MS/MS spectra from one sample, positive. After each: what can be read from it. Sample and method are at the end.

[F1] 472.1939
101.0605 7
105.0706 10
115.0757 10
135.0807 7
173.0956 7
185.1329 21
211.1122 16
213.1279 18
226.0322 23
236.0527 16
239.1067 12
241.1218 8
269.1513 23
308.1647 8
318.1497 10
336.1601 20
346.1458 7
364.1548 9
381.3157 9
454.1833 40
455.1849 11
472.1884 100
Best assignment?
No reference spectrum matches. Formula candidates: C23H31NNaO8+, score 0.75. If right, neutral C23H31NO8, [M+Na]+. Under C23H31NNaO8+: peaks explained: 454.1833 C23H29NNaO7+, 346.1458 C22H20NO3+, 336.1601 C21H22NO3+, 318.1497 C21H20NO2+, 308.1647 C20H22NO2+, 269.1513 C16H22NaO2+, 241.1218 C14H18NaO2+, 239.1067 C16H15O2+, 236.0527 C9H11NNaO5+, 226.0322 C7H9NNaO6+, 213.1279 C15H17O+, 211.1122 C15H15O+, 185.1329 C14H17+, 135.0807 C9H11O+, 115.0757 C6H11O2+, 105.0706 C8H9+, 101.0605 C5H9O2+. Retention time: 527 s.

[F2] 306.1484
71.0866 15 C5H11+
73.0658 14 C4H9O+
86.0972 57 C5H12N+
101.0605 35 C5H9O2+
105.0705 100 C8H9+
106.0738 9
128.1074 11
132.1026 11
133.1015 10 C10H13+
147.1171 19 C11H15+
151.1117 16 C10H15O+
198.1045 7
237.1276 10 C17H17O+ (loss of C3H3NO)
260.2006 8
263.1416 12
264.1405 7 C18H18NO+ (loss of C2H2O)
271.1541 13
278.1545 20 C19H20NO+ (loss of CO)
278.2118 10
288.1384 11 C20H18NO+ (loss of H2O)
291.1258 14 C19H17NO2+•
306.1490 73 C20H20NO2+ (precursor)
What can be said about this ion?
Best ion formula, uncertain: C20H20NO2+. Possibly formed in the source. (p = 0.83). Retention time: 529 s.

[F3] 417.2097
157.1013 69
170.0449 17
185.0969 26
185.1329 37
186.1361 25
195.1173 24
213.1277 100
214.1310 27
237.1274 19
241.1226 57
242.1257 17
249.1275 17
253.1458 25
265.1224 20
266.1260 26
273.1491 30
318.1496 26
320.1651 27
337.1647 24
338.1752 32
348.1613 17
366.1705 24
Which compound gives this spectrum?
Likely calcium adduct ion: CaC18H37N2O4S+. (p = 0.62). Retention time: 530 s.

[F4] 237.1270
57.0711 8
83.0500 9 C5H7O+
83.0863 9 C6H11+
101.0605 7
105.0706 29 C8H9+
121.1018 9 C9H13+
135.0810 11 C9H11O+
165.0909 9
177.0185 7
181.1229 15
183.1176 7 C14H15+ (loss of C3H2O)
191.0336 7
194.1098 11 C15H14+•
196.0613 8
196.0887 9 C14H12O+•
209.1328 92 C16H17+ (loss of CO)
210.1363 17
211.1120 70 C15H15O+ (loss of C2H2)
219.0656 15
222.1041 9 C16H14O+•
235.0960 93
237.1276 100 C17H17O+ (precursor)
Best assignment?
Best ion formula, uncertain: C17H17O+. (p = 0.80). Retention time: 530 s.

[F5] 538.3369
73.0658 9 C4H9O+
135.0809 66 C9H11O+
136.0842 7
161.0963 8 C11H13O+
173.0964 21 C12H13O+
191.1071 23 C12H15O2+
209.1174 100 C12H17O3+
210.1208 13
227.0836 5
227.1436 4 C16H19O+
263.1640 15 C16H23O3+
281.1749 50 C16H25O4+
282.1782 9
319.2421 6
337.2528 10
338.2560 6 C16H36NO6+
412.2845 7 C26H38NO3+
413.2877 5
What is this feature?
Best ion formula, uncertain: C29H48NO8+. Another ion of the same compound would help confirm this. (p = 0.83). Retention time: 531 s.

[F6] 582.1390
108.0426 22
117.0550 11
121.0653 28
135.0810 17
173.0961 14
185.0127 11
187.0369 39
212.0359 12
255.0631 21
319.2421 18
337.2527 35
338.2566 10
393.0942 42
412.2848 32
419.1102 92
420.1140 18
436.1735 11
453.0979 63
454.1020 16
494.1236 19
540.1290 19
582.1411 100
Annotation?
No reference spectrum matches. No confident formula. Precursor loses C2H2O to 540.1290, C5H7NO3 to 453.0979. Low-mass fragments fit 135.0810 C9H11O+, 121.0653 C8H9O+, 117.0550 C5H9O3+. Retention time: 531 s.

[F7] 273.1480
71.0866 15 C5H11+
73.0658 55 C4H9O+
76.0403 11
81.0708 8 C6H9+
95.0863 9 C7H11+
101.0240 17 C4H5O3+
101.0605 100 C5H9O2+
102.0637 6
119.0859 6 C9H11+
135.1173 23 C10H15+
137.1328 8 C10H17+
139.0758 12 C8H11O2+
155.0704 10 C8H11O3+
155.1432 7
157.0863 8 C8H13O3+
173.0813 35
179.1070 17 C11H15O2+ (loss of C6H6O)
185.1329 14 C14H17+ (loss of C3H4O3)
213.1277 52 C15H17O+ (loss of C2H4O2)
214.1314 10
241.1223 38 C16H17O2+ (loss of CH4O)
242.1256 6
Best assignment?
C17H21O3+; most likely C17H20O3 as [M+H]+. No structure assigned. (p = 0.77). Retention time: 537 s.

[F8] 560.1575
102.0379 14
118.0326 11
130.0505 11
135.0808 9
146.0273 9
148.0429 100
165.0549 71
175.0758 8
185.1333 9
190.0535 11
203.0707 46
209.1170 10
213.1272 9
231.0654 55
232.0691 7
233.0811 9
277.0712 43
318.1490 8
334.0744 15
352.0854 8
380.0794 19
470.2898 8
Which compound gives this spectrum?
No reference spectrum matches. Formula candidates: C27H30NO10S+, score 0.47. Low-mass fragments fit 135.0808 C9H11O+, 130.0505 C5H8NO3+. Retention time: 540 s.

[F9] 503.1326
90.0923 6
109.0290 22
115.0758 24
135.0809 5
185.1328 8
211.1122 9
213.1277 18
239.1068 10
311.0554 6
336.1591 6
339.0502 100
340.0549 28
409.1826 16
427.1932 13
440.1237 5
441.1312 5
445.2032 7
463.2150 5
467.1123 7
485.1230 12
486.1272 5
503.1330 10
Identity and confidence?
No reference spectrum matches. Formula candidates: C20H27N2O11S+, score 0.69; C20H24FN2O12+, score 0.14; C23H24ClN4O7+, score 0.13. If right, neutral C20H26N2O11S, [M+H]+. Under C20H27N2O11S+: fragments: 485.1230 C20H25N2O10S+, 467.1123 C20H23N2O9S+, 213.1277 C15H17O+, 185.1328 C14H17+, 135.0809 C9H11O+, 115.0758 C6H11O2+, 109.0290 C6H5O2+, 90.0923 C4H12NO+. Precursor loses H2O to 485.1230. Retention time: 541 s.

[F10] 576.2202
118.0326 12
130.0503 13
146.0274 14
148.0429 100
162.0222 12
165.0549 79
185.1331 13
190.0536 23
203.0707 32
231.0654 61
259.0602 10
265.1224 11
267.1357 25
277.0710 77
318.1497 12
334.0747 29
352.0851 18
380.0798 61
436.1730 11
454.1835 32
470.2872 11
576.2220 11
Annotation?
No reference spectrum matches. No confident formula. Low-mass fragments fit 130.0503 C5H8NO3+. Retention time: 543 s.

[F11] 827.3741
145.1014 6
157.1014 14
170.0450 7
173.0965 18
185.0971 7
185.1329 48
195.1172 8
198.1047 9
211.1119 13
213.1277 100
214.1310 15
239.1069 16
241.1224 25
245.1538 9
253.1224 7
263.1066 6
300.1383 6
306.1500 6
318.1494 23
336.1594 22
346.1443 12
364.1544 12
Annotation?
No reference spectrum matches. No confident formula. Low-mass fragments fit 157.1014 C12H13+, 145.1014 C11H13+. Retention time: 548 s.

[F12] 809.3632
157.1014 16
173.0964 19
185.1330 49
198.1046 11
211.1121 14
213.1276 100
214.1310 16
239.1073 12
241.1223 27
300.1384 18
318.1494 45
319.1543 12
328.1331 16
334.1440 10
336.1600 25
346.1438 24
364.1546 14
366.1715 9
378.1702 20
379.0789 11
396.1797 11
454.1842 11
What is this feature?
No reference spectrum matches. No confident formula. Low-mass fragments fit 157.1014 C12H13+. Retention time: 549 s.

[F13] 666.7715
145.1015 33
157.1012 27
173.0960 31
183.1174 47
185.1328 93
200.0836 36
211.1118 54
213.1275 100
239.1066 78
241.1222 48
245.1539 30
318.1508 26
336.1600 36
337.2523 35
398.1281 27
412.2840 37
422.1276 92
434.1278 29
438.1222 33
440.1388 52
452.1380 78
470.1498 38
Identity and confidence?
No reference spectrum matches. No confident formula. Low-mass fragments fit 157.1012 C12H13+, 145.1015 C11H13+. Retention time: 549 s.

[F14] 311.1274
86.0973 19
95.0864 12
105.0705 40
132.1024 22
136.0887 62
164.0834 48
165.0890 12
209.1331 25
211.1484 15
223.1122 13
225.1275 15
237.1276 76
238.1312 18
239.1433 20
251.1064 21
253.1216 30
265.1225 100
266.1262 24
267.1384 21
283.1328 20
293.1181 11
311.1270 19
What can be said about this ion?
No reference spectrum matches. Formula candidates: C11H23N2O6S+, score 0.10. Precursor loses CO2 to 267.1384, CH2O2 to 265.1225, C2H4O2 to 251.1064, C2H2O3 to 237.1276. Low-mass fragments fit 132.1024 C6H14NO2+, 105.0705 C8H9+, 95.0864 C7H11+, 86.0973 C5H12N+. Possible markers: 86.0973 (leucine or isoleucine immonium). Retention time: 550 s.

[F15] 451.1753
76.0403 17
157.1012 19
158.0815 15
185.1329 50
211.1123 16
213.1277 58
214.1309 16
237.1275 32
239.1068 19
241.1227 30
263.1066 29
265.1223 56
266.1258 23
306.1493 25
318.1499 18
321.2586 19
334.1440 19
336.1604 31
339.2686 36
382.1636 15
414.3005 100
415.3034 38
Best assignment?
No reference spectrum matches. No confident formula. Low-mass fragments fit 157.1012 C12H13+, 76.0403 C2H6NO2+. Retention time: 551 s.

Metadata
Organism or sample type: Fusarium fujikuroi
MS platform: Q Exactive
Treatment: unconditioned medium control
Material: culture extract
Medium: low-nitrogen ICI medium (6 mM NH4NO3)
Project: Fusarium
